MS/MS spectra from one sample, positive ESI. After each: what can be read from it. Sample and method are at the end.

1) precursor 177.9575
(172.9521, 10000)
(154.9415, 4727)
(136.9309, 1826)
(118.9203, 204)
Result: Reads as inorganic or metal-containing ion. Estimated probability 0.80. Observed at 18 s.

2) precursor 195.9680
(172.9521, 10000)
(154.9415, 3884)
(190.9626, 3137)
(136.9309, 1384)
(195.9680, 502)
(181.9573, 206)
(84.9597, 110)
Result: Reads as inorganic or metal-containing ion. Estimated probability 0.80. Observed at 19 s.

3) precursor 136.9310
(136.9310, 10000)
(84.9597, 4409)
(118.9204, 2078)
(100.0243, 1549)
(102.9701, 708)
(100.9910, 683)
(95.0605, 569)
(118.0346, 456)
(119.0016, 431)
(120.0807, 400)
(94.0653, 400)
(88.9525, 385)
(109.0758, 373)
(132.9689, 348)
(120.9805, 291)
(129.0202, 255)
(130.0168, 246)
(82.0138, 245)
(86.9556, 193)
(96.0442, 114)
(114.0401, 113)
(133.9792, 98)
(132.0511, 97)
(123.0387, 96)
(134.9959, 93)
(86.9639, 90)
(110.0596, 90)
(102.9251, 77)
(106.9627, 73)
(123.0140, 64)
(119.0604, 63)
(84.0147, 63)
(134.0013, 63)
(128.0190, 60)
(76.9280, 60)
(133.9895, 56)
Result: Precursor loses H2O to 118.9204. Observed at 19 s.

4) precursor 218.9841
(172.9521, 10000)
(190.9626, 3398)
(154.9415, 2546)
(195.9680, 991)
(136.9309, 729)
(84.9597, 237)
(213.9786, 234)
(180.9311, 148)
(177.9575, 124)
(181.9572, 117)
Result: Reads as inorganic or metal-containing ion. Estimated probability 0.80. Observed at 20 s.

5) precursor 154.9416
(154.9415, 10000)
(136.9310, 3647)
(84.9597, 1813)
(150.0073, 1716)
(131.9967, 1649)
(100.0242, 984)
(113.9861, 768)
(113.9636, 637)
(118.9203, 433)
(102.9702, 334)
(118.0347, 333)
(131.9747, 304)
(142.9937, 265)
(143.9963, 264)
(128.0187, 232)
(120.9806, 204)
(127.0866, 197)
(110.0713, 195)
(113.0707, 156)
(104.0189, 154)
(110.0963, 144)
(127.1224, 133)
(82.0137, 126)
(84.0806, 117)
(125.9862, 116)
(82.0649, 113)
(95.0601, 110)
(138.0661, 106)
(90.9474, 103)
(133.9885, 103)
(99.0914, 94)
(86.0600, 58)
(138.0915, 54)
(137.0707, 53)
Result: Precursor loses H2O to 136.9310, 2 H2O to 118.9203. Observed at 20 s.

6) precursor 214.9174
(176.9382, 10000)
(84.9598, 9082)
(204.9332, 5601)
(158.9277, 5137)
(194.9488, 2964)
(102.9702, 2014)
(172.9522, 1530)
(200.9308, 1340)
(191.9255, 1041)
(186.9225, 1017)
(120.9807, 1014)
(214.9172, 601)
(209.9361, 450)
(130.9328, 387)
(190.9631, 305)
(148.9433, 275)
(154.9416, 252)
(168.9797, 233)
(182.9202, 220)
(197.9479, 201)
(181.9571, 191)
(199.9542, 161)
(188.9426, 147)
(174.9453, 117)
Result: Reads as inorganic or metal-containing ion. Estimated probability 0.80. Observed at 20 s.

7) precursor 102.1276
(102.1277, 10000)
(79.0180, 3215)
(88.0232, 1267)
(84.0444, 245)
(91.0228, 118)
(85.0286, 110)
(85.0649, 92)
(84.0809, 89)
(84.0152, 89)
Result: Best ion formula, uncertain: C6H16N+. Observed at 21 s.

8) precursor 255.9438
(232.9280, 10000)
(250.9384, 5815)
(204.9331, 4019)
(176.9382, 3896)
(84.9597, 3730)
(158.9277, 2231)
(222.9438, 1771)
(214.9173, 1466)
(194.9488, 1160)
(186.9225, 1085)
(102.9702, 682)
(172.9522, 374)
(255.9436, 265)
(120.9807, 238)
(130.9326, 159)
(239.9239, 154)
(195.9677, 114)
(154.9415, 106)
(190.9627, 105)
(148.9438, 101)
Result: Reads as inorganic or metal-containing ion. Estimated probability 0.80. Observed at 22 s.

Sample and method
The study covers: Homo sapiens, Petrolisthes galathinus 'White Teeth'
Acquired on: Q Exactive
Run details: method: C18 reverse phase, ESI positive, Q Exactive; extract: methanol-water (1:1)
Data set: phase2 1000 teeth
